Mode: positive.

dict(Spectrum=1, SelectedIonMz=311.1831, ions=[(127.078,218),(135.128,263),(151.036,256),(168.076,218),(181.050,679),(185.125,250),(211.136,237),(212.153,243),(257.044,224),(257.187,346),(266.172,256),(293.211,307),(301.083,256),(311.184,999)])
Tentative composition C17H27O5+. The call may need more than this one scan. Much of the strong signal is not assigned to this ion. Retention time: 196 s.

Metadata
MS platform: maXis
Run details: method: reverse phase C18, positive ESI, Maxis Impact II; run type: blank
Project: Lululemon clothes study
